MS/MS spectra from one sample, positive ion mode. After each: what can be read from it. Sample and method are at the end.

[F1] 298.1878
    72.0811;6 = C4H10N+
    84.0809;10 = C5H10N+
    86.0965;9 = C5H12N+
    87.0442;2
    89.0597;3
    103.1232;4
    110.0714;40 = C5H8N3+
    115.0868;3
    151.0842;5
    152.0318;2
    153.0366;3
    156.0768;24 = C6H10N3O2+
    165.0897;3
    166.0978;10 = C8H12N3O+
    167.0930;2
    168.0221;4
    169.0587;2
    169.0949;2
    171.1092;3
    178.0977;10 = C9H12N3O+
    184.0171;3
    188.9559;3
    193.1089;52 = C9H13N4O+
    194.0932;4
    194.1124;5
    195.0883;7 = C8H11N4O2+
    195.1243;4
    197.0268;5
    211.0421;4
    215.0991;11
    239.1139;100 = C10H15N4O3+ (C3H9N lost)
    239.1713;2
    240.1176;12
    257.1823;13
    298.1874;20 = C13H24N5O3+ precursor
Annotation?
Ion formula probably C13H24N5O3+. A better scan would help confirm this. Observed at 13 s.

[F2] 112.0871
    68.0498;2
    70.0654;3
    72.0447;3
    72.0811;3
    83.0605;9 = C4H7N2+ (CH3N lost)
    86.0714;9 = C3H8N3+ (C2H2 lost)
    95.0604;100 = C5H7N2+ (NH3 lost)
    96.0637;5
    112.0871;29 = C5H10N3+ precursor
Which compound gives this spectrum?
Likely Histamine, NCCc1c[nH]cn1 (C5H9N3, [M+H]+). Observed at 14 s.
Possible structures for C5H9N3 [M+H]+ (probability): Histamine, NCCc1c[nH]cn1 (0.79) | something else (0.21)

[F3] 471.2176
    55.0547;3
    70.0655;8 = C4H8N+
    72.0811;39 = C4H10N+
    81.0337;4
    82.0652;3
    84.0445;18 = C4H6NO+
    84.0809;19 = C5H10N+
    85.0285;3
    86.0965;25 = C5H12N+
    96.0444;3
    100.0758;6 = C5H10NO+
    101.0598;22 = C5H9O2+
    102.0550;14 = C4H8NO2+
    103.1230;3
    110.0714;46
    111.0748;3
    118.0864;100 = C5H12NO2+
    119.0898;6
    128.0708;16 = C6H10NO2+
    129.1024;10 = C6H13N2O+
    130.0502;33 = C5H8NO3+
    130.0865;11 = C6H12NO2+
    147.1130;10 = C6H15N2O2+
    148.0607;77 = C5H10NO4+
    156.0769;68
    157.0610;3
    157.0803;4
    178.9458;3
    203.0667;3
    214.0062;3
    225.1234;21 = C11H17N2O3+
    244.1660;4
    251.1504;4
    269.1610;10
    435.1975;3
    471.2188;7 = C18H35N2O12+ precursor
Which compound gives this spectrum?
Ion C18H35N2O12+, likely [M+H]+ of C18H34N2O12; structure open. A better scan would help confirm this. Observed at 15 s.
Possible structures for C18H34N2O12 [M+H]+ (probability): NC(CCCCNCC(=O)C(O)C(OC1OC(CO)C(O)C(O)C1O)C(O)CO)C(=O)O (0.11) | NC(CCCCNCC1(O)OCC(O)C(OC2OC(CO)C(O)C(O)C2O)C1O)C(=O)O (0.08) | NCCCCC(NCC1(O)OCC(O)C(OC2OC(CO)C(O)C(O)C2O)C1O)C(=O)O (0.04) | something else (0.77)

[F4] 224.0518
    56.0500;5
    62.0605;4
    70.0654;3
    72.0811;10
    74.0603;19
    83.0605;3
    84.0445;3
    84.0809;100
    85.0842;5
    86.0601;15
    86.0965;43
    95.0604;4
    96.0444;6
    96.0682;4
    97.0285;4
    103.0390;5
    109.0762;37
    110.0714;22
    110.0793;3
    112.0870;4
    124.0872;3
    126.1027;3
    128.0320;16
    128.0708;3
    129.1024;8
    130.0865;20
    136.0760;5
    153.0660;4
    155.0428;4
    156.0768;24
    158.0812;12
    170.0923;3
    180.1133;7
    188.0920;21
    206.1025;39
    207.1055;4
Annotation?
By mass alone: 96.0444 C5H6NO+, 86.0601 C4H8NO+, 84.0809 C5H10N+, 74.0603 C3H8NO+, 72.0811 C4H10N+, 56.0500 C3H6N+. Possible markers: 84.0809 (lysine or pipecolate immonium). Observed at 15 s.

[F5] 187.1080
    55.0547;4
    72.0811;100 = C4H10N+
    73.0844;5
    74.0603;3
    76.0395;2
    84.0445;4 = C4H6NO+
    84.0809;25 = C5H10N+
    86.0965;2
    100.0393;4 = C4H6NO2+ (C4H9NO lost)
    100.0757;6 = C5H10NO+ (C3H5NO2 lost)
    101.0710;7 = C4H9N2O+ (C4H6O2 lost)
    114.0664;3
    118.0864;21 = C5H12NO2+ (C3H3NO lost)
    126.0916;43 = C7H12NO+ (CH3NO2 lost)
    127.0948;3
    130.0502;14 = C5H8NO3+ (C3H7N lost)
    130.0866;4
    131.0276;8
    131.0454;14 = C4H7N2O3+ (C4H8 lost)
    143.1181;8 = C7H15N2O+ (CO2 lost)
    144.1022;2
    145.0610;2
    171.1493;4
Identity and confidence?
Ion formula probably C8H15N2O3+. Observed at 17 s.

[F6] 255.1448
    72.0810;13 = C4H10N+
    84.0809;6 = C5H10N+
    86.0965;3
    110.0714;100 = C5H8N3+
    111.0747;5
    123.0555;4
    124.0396;10 = C6H6NO2+
    129.1024;3
    132.1021;2
    138.0665;3
    141.0661;3
    142.9483;3
    156.0269;3
    156.0768;39 = C6H10N3O2+ (C5H9NO lost)
    157.0802;2
    164.1184;2
    192.0767;2
    209.1399;9 = C10H17N4O+ (CH2O2 lost)
    210.0875;7 = C9H12N3O3+ (C2H7N lost)
    237.1346;8 = C11H17N4O2+ (H2O lost)
    238.0819;2
    255.1452;20 = C11H19N4O3+ precursor
What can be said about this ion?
Tentatively histidyl-dl-valine, CC(C)C(NC(=O)C(N)Cc1cnc[nH]1)C(=O)O or a related isomer (C11H18N4O3, [M+H]+). Observed at 18 s.

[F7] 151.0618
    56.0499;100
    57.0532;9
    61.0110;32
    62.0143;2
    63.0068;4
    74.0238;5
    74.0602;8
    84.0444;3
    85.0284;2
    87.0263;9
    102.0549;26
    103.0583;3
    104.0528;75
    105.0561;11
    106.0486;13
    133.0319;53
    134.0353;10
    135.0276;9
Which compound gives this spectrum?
Ion formula probably C6H7N4O+. Some main peaks are unassigned, so the spectrum may be mixed. Observed at 19 s.

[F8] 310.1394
    70.0655;7 = C4H8N+
    72.0810;3
    84.0445;7 = C4H6NO+
    84.0809;87 = C5H10N+
    85.0842;5
    86.0965;20 = C5H12N+
    101.1074;4 = C5H13N2+
    107.0491;3
    116.0708;3
    119.0493;5 = C8H7O+
    120.0117;3
    121.0650;21 = C8H9O+
    128.0708;4
    129.1024;23 = C6H13N2O+
    130.0502;30 = C5H8NO3+
    130.0865;6 = C6H12NO2+
    132.1022;15 = C6H14NO2+
    136.0760;100 = C8H10NO+
    137.0794;6
    138.0917;11 = C8H12NO+
    142.0477;2
    147.0441;6 = C9H7O2+
    147.0766;50 = C5H11N2O3+
    147.1130;8 = C6H15N2O2+
    148.0607;5 = C5H10NO4+
    148.0800;3
    181.0974;3
    190.0170;4
    195.0745;3
    212.0649;4
    213.1237;7 = C10H17N2O3+ (C4H3NO2 lost)
    225.1234;3
    276.0867;6
    293.1135;3
    293.1493;6
    310.1394;9 = C14H20N3O5+ precursor
Which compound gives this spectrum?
Tentatively tyrosylglutamine, NC(=O)CCC(NC(=O)C(N)Cc1ccc(O)cc1)C(=O)O or a related isomer (C14H19N3O5, [M+H]+). Observed at 21 s.
Possible structures for C14H19N3O5 [M+H]+ (probability): tyrosylglutamine, NC(=O)CCC(NC(=O)C(N)Cc1ccc(O)cc1)C(=O)O (0.68) | something else (0.32)

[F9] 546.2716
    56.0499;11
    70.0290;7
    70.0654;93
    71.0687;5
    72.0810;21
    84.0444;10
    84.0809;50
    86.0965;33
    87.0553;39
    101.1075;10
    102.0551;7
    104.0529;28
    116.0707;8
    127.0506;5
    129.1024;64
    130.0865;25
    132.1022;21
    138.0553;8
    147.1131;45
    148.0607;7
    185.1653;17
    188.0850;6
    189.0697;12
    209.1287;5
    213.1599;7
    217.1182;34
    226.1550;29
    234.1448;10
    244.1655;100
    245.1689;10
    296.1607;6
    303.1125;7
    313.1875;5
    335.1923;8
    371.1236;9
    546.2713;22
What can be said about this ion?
By mass alone: 148.0607 C5H10NO4+, 147.1131 C6H15N2O2+, 138.0553 C7H8NO2+, 132.1022 C6H14NO2+, 130.0865 C6H12NO2+, 129.1024 C6H13N2O+, 127.0506 C5H7N2O2+, 116.0707 C5H10NO2+, 102.0551 C4H8NO2+, 101.1075 C5H13N2+, 87.0553 C3H7N2O+, 86.0965 C5H12N+, 84.0809 C5H10N+, 84.0444 C4H6NO+, 72.0810 C4H10N+, 70.0654 C4H8N+, 70.0290 C3H4NO+, 56.0499 C3H6N+. Possible markers: 86.0965 (leucine or isoleucine immonium), 84.0809 (lysine or pipecolate immonium), 70.0654 (proline immonium). Tentative formulas, best first: C30H36N5O5+, score 0.11. Observed at 21 s.

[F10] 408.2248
    70.0654;13 = C4H8N+
    72.0811;17 = C4H10N+
    84.0444;7 = C4H6NO+
    84.0809;45 = C5H10N+
    86.0965;100 = C5H12N+
    87.0554;6 = C3H7N2O+
    89.1073;7 = C4H13N2+
    103.1230;61 = C5H15N2+
    104.1264;7
    110.0715;7 = C5H8N3+
    118.0864;14 = C5H12NO2+
    120.0810;78 = C8H10N+
    121.0649;8 = C8H9O+
    121.0844;7
    129.1024;53 = C6H13N2O+
    130.0654;24 = C9H8N+
    130.0865;45 = C6H12NO2+
    132.1022;36 = C6H14NO2+
    137.0462;15 = C5H5N4O+
    138.0918;6 = C8H12NO+
    147.1130;67 = C6H15N2O2+
    148.0038;7
    148.0608;9 = C5H10NO4+
    159.0765;6 = C6H11N2O3+
    164.1072;6 = C10H14NO+
    175.0868;16 = C10H11N2O+
    217.0972;20 = C12H13N2O2+
    234.1237;58 = C12H16N3O2+
    235.1277;8
    242.0661;7
    260.0591;9
    262.1182;8 = C13H16N3O3+
    294.1813;21 = C15H24N3O3+
    325.1400;15
    391.1971;16 = C19H27N4O5+ (NH3 lost)
    408.2241;39 = C19H30N5O5+ precursor
Which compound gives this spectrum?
Tentatively asparagylphenylalanyllysine, NCCCCC(NC(=O)C(Cc1ccccc1)NC(=O)C(N)CC(N)=O)C(=O)O or a related isomer (C19H29N5O5, [M+H]+). Observed at 22 s.
Possible structures for C19H29N5O5 [M+H]+ (probability): asparagylphenylalanyllysine, NCCCCC(NC(=O)C(Cc1ccccc1)NC(=O)C(N)CC(N)=O)C(=O)O (0.60) | something else (0.40)

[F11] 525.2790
    86.0965;42 = C5H12N+
    87.0554;3
    110.0714;41 = C5H8N3+
    111.0748;2
    113.0711;3
    141.0662;8 = C6H9N2O2+
    156.0769;100 = C6H10N3O2+
    157.0802;6
    157.1336;2
    158.0925;29 = C6H12N3O2+
    169.0609;2
    181.1083;2
    186.0876;22 = C7H12N3O3+
    209.1036;11 = C9H13N4O2+
    227.1139;32 = C9H15N4O3+
    228.1182;2
    240.1342;4 = C11H18N3O3+
    271.1766;2
    281.1606;3
    282.1450;4 = C13H20N3O4+
    299.1714;16 = C13H23N4O4+
    300.1748;3
    340.1975;4
    370.2082;3
    525.2795;5 = C22H37N8O7+ precursor
Best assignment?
Ion formula probably C22H37N8O7+. Observed at 24 s.
Possible structures for C22H36N8O7 [M+H]+ (probability): CC(C)CC(NC(=O)C(C)NC(=O)C(N)CC(N)=O)C(=O)NC(C)C(=O)NC(Cc1cnc[nH]1)C(=O)O (0.08) | CC(C)CC(NC(=O)C(CCC(N)=O)NC(=O)CN)C(=O)NC(C)C(=O)NC(Cc1cnc[nH]1)C(=O)O (0.07) | something else (0.85)

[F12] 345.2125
    55.0547;2
    70.0654;3
    72.0811;100 = C4H10N+
    73.0844;4
    84.0809;4 = C5H10N+
    86.0965;7 = C5H12N+
    116.0708;2
    118.0864;2
    127.0504;4
    129.1024;8 = C6H13N2O+
    130.0502;4 = C5H8NO3+
    143.1182;3
    147.0766;24 = C5H11N2O3+
    171.1129;5 = C8H15N2O2+
    171.1493;83 = C9H19N2O+
    172.1526;8
    173.0560;2
    173.1287;4
    175.1079;4 = C7H15N2O3+
    199.1445;41 = C10H19N2O2+
    200.1478;5
    246.1448;2
    270.1813;3
    283.1402;3
What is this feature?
Ion C15H29N4O5+, likely [M+H]+ of C15H28N4O5; structure open. Observed at 25 s.

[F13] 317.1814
    70.0290;6 = C3H4NO+
    70.0654;8 = C4H8N+
    72.0810;71 = C4H10N+
    84.0445;8 = C4H6NO+
    84.0809;26 = C5H10N+
    86.0965;100 = C5H12N+
    87.0554;19 = C3H7N2O+
    88.0394;10 = C3H6NO2+
    89.0710;39 = C3H9N2O+
    99.0553;10 = C4H7N2O+
    110.0714;74 = C5H8N3+
    118.0864;8 = C5H12NO2+
    124.0396;15 = C6H6NO2+
    129.0661;5 = C5H9N2O2+
    129.1024;39 = C6H13N2O+
    130.0501;9 = C5H8NO3+
    132.1021;6 = C6H14NO2+
    136.0762;5 = C8H10NO+
    143.1181;9 = C7H15N2O+
    147.0766;18 = C5H11N2O3+
    155.0815;5 = C7H11N2O2+
    156.0768;32 = C6H10N3O2+
    157.1337;9 = C8H17N2O+
    158.0924;6 = C6H12N3O2+
    166.0500;10 = C8H8NO3+
    171.1493;6 = C9H19N2O+
    183.0767;25 = C8H11N2O3+
    183.1131;9 = C9H15N2O2+
    189.1237;6 = C8H17N2O3+
    192.0771;5
    198.0588;13
    200.1034;31 = C8H14N3O3+
    209.1035;7
    228.1342;9 = C10H18N3O3+ (C3H7NO2 lost)
    229.1183;8 = C10H17N2O4+ (C3H8N2O lost)
    237.1232;5 = C12H17N2O3+ (CH8N2O2 lost)
Annotation?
Ion formula probably C13H25N4O5+. Another ion of the same compound would help confirm this. Observed at 25 s.

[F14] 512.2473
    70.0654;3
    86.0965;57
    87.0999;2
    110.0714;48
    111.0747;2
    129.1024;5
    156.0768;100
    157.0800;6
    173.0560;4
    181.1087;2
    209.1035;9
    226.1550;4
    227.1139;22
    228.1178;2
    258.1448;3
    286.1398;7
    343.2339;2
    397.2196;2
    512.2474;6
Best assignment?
By mass alone: 156.0768 C6H10N3O2+, 110.0714 C5H8N3+, 86.0965 C5H12N+. Possible markers: 110.0714 (histidine immonium), 86.0965 (leucine or isoleucine immonium). Observed at 26 s.

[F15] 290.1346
    55.0547;3
    70.0290;7 = C3H4NO+
    70.0654;2
    72.0810;100 = C4H10N+
    73.0844;27
    74.0603;4 = C3H8NO+
    84.0445;3
    84.0809;3
    86.0965;15 = C5H12N+
    99.0553;2
    100.0394;2
    101.0710;2
    110.0714;2
    116.0707;2
    118.0864;24 = C5H12NO2+
    127.0504;10 = C5H7N2O2+
    129.1024;11 = C6H13N2O+
    143.1181;4
    145.0610;14 = C5H9N2O3+
    145.0974;9 = C6H13N2O2+
    152.0568;3
    157.1336;11 = C8H17N2O+
    171.1493;19 = C9H19N2O+
    172.1526;32
    173.0559;10 = C6H9N2O4+
    173.0923;6 = C7H13N2O3+
    173.1563;2
    175.1079;7 = C7H15N2O3+
    185.1287;2
    189.1236;4 = C8H17N2O3+
    190.1272;4
    199.1445;4 = C10H19N2O2+ (CHNO4 lost)
    200.1480;13
    226.1186;16 = C10H16N3O3+ (CH2O2 + H2O lost)
    272.1242;2
Identity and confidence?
Tentatively Asp-Gly-Val, CC(C)C(NC(=O)CNC(=O)C(N)CC(=O)O)C(=O)O or a related isomer (C11H19N3O6, [M+H]+). Observed at 27 s.
Possible structures for C11H19N3O6 [M+H]+ (probability): Asp-Gly-Val, CC(C)C(NC(=O)CNC(=O)C(N)CC(=O)O)C(=O)O (0.40) | Gly-Asp-Val, CC(C)C(NC(=O)C(CC(=O)O)NC(=O)CN)C(=O)O (0.04) | something else (0.56)

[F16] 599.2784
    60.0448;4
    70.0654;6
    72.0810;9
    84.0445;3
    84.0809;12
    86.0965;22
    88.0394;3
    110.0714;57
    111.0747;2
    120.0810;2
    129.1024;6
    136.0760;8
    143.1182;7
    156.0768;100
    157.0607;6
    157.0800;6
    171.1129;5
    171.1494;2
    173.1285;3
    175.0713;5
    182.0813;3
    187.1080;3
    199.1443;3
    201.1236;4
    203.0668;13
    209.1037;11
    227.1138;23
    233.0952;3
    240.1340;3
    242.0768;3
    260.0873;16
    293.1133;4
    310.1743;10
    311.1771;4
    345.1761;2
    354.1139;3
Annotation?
By mass alone: 157.0607 C6H9N2O3+, 156.0768 C6H10N3O2+, 143.1182 C7H15N2O+, 136.0760 C8H10NO+, 129.1024 C6H13N2O+, 110.0714 C5H8N3+, 86.0965 C5H12N+, 84.0809 C5H10N+, 72.0810 C4H10N+, 70.0654 C4H8N+. Possible markers: 110.0714 (histidine immonium), 86.0965 (leucine or isoleucine immonium). Tentative formulas, best first: C23H43N4O14+, score 0.20. Observed at 29 s.

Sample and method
Source: Homo sapiens
Mass spectrometer: Q Exactive
Preparation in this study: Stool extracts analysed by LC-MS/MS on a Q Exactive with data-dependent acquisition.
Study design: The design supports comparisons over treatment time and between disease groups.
Material: feces
Clinical group: Crohn's disease
Time: week 2
Study: Untargeted Metabolomics Samples UCSD
Accession: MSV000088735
